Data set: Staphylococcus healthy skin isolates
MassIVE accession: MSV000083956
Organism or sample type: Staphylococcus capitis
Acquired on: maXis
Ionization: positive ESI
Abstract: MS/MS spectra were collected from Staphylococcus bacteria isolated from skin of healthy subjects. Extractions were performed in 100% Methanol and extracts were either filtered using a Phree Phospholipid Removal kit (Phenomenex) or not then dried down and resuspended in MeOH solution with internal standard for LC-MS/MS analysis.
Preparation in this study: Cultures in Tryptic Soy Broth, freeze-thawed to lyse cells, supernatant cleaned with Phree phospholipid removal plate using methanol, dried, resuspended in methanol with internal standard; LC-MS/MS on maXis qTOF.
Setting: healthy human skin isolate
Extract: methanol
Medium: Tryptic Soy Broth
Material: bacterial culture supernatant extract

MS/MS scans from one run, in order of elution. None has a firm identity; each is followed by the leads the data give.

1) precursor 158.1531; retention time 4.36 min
{158.153, 100} "C9H20NO+ precursor"
{102.092, 16} "C5H12NO+"
{141.094, 5}
{142.966, 3}
{95.087, 2}
Assignment: Ion C9H20NO+, likely [M+H]+ of C9H19NO; structure open. Estimated probability 0.90.

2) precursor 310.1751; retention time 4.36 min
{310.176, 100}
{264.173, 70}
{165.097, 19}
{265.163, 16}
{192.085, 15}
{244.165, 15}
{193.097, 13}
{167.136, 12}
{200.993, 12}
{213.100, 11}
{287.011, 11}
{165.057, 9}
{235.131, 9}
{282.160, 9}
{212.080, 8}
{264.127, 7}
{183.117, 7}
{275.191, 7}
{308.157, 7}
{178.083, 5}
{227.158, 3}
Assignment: Tentative composition C15H24N3O4+. This ion alone may not settle the call.

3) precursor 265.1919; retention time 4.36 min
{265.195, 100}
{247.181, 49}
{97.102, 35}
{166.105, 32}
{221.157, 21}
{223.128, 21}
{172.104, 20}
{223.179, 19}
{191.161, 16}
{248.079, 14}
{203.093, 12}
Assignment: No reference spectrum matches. No confident formula. Losses from the precursor: H2O to 247.181. Low-mass fragments fit 97.102 C7H13+.

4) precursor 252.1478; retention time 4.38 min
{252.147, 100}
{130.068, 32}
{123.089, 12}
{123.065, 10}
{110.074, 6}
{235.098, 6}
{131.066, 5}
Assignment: The ion is C16H18N3+. This scan alone may not settle the call.

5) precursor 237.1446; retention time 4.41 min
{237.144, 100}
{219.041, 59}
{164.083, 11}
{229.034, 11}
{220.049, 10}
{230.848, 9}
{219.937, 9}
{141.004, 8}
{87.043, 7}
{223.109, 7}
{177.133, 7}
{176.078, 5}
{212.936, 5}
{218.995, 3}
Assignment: Tentative composition C12H22NaO3+. This ion alone may not settle the call.

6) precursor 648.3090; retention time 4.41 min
{648.305, 100} "C31H43N7NaO7+ precursor"
{245.113, 27}
{551.259, 26}
{244.130, 24}
{645.358, 14}
{428.210, 14}
{229.152, 13}
{344.178, 13}
{132.094, 12}
{587.063, 12}
{117.083, 12}
{505.166, 12} "C24H26N4NaO7+"
{295.101, 11}
{646.324, 11}
{201.131, 11} "C6H18N4NaO2+"
{341.118, 11}
{438.176, 11}
{118.078, 11}
{243.117, 11}
{295.175, 11}
{337.119, 10}
{383.226, 10}
{218.003, 10}
{505.262, 10}
{292.124, 10}
{213.127, 9} "C15H17O+"
{272.153, 9}
{242.124, 9}
{412.167, 9}
{174.101, 9}
{231.171, 9}
{297.130, 9}
{253.113, 9}
{299.138, 9}
{348.160, 9}
{183.149, 8} "C10H19N2O+"
Assignment: Ion C31H43N7NaO7+, likely [M+Na]+ of C31H43N7O7; structure open. This ion alone may not settle the call. Estimated probability 0.81.

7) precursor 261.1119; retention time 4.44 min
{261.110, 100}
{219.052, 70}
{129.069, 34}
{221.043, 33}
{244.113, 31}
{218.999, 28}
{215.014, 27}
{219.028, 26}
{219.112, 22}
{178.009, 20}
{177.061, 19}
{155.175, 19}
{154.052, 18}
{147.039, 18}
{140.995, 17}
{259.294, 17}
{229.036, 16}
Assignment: Tentative composition C15H17O4+. This scan alone may not settle the call. Some main peaks are unassigned, so the spectrum may be mixed.

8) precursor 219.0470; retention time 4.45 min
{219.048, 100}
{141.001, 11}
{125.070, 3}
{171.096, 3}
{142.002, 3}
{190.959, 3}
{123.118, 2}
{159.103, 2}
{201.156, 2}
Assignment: [M+H]+ of C12H10O2S; best candidate, uncertain: Diphenylsulfone, O=S(=O)(c1ccccc1)c1ccccc1.

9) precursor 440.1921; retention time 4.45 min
{308.137, 100}
{280.144, 99} "C17H18N3O+"
{167.061, 27} "C11H7N2+"
{211.143, 25} "C11H19N2O2+"
{213.066, 25} "C12H9N2O2+"
{309.133, 20} "C17H17N4O2+"
{229.153, 19}
{223.123, 19} "C15H15N2+"
{230.170, 19}
{198.133, 16} "C8H16N5O+"
{224.145, 16} "C16H18N+"
{235.115, 16}
{150.046, 16}
{183.127, 16}
{326.214, 15}
{116.061, 14}
{205.088, 14}
{281.106, 14}
{213.122, 13} "C10H17N2O3+"
{169.127, 12}
{221.086, 12} "C6H13N4O5+"
{263.196, 12}
{270.145, 12}
{229.083, 12}
{403.192, 12}
{88.038, 12}
{343.099, 12}
{272.057, 11} "C14H10NO5+"
{281.186, 11}
{436.967, 11}
{326.244, 10}
{405.121, 10}
{308.104, 9} "C17H14N3O3+"
{359.250, 9}
{310.157, 9} "C18H20N3O2+"
{213.160, 9}
Assignment: Ion C22H26N5O5+, likely [M+H]+ of C22H25N5O5; structure open. This scan alone may not settle the call. Estimated probability 0.73.
Structure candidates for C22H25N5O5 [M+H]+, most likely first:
  CC(C)CC(NC(=O)c1cc2c(cn1)[nH]c1ccccc12)C(=O)NC(CC(N)=O)C(=O)O (in silico) (13%)
  something else (87%)

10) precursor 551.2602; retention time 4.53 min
{308.139, 100} "C18H18N3O2+"
{280.153, 29}
{309.145, 28}
{230.116, 26} "C14H16NO2+"
{244.131, 24}
{281.140, 12}
{326.173, 11}
{326.206, 11}
{532.314, 11}
{245.140, 11}
{133.064, 9} "C9H9O+"
{116.071, 9} "C5H10NO2+"
{185.072, 9} "C11H9N2O+"
{309.106, 9}
{117.077, 9}
{79.062, 8}
{245.108, 8} "C17H13N2+"
{184.157, 8}
{168.013, 7}
{337.232, 7}
{548.295, 7}
{324.091, 7} "C12H14N5O6+"
{229.159, 7} "C16H21O+"
{227.150, 7} "C10H19N4O2+"
{316.114, 7} "C17H18NO5+"
{184.085, 6}
{303.163, 6}
{215.155, 6} "C14H19N2+"
{282.146, 6}
{323.155, 6} "C23H19N2+"
{280.063, 6}
{363.206, 6}
{300.096, 6}
{422.298, 6}
{270.071, 6} "C10H12N3O6+"
{260.999, 5}
Assignment: Ion C28H35N6O6+, likely [M+H]+ of C28H34N6O6; structure open. Class: Carboxylic acids and derivatives. This scan alone may not settle the call. Estimated probability 0.84.

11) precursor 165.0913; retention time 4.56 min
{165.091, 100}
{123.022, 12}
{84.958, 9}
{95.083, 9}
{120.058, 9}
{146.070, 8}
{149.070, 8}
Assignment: Tentative composition C10H13O2+. This scan alone may not settle the call.

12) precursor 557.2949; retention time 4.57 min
{360.190, 100} "C19H26N3O4+"
{263.135, 64} "C9H19N4O5+"
{361.191, 27}
{295.150, 20}
{434.084, 17}
{365.256, 17}
{166.092, 16}
{184.097, 16} "C9H14NO3+"
{270.078, 16}
{554.329, 15}
{555.323, 15}
{166.075, 15}
{195.104, 15}
{172.952, 13}
{327.125, 13} "C19H19O5+"
{245.129, 12}
{426.936, 12}
{200.102, 12} "C8H14N3O3+"
{300.140, 12} "C21H18NO+"
{373.070, 12}
{458.203, 12} "C27H28N3O4+"
{363.188, 12}
{496.278, 11} "C28H38N3O5+"
{392.209, 10}
{230.156, 10} "C15H20NO+"
{380.082, 10}
{308.129, 9} "C19H18NO3+"
{358.212, 9}
{398.187, 9}
{172.088, 9}
{206.078, 9} "C6H12N3O5+"
{341.044, 9}
{233.116, 9} "C14H17O3+"
{293.181, 9} "C11H25N4O5+"
{419.240, 9}
{365.079, 8}
Assignment: Ion C29H41N4O7+, likely [M+H]+ of C29H40N4O7; structure open. This scan alone may not settle the call. Estimated probability 0.72.

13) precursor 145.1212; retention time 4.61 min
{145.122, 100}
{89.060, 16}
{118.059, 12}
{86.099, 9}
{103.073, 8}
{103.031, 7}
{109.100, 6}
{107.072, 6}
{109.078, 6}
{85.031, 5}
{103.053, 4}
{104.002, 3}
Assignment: Ion C8H17O2+, likely [M+H]+ of C8H16O2; structure open.

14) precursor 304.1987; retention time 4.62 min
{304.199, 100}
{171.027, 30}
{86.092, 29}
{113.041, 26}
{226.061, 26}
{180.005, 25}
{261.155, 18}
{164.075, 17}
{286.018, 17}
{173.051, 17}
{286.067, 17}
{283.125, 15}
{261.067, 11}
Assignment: Tentative composition C17H26N3O2+. This scan alone may not settle the call. Some main peaks are unassigned, so the spectrum may be mixed.

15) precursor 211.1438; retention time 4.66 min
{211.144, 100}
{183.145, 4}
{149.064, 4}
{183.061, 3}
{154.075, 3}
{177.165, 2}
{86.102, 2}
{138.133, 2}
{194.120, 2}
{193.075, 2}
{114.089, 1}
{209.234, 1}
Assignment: Tentative composition C11H19N2O2+.

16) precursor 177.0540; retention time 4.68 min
{149.023, 100} "C8H5O3+"
{177.056, 38} "C10H9O3+ precursor"
{150.023, 18}
{149.982, 4}
{105.949, 3}
Assignment: Tentative composition C10H9O3+. May be an in-source fragment. Estimated probability 0.83.
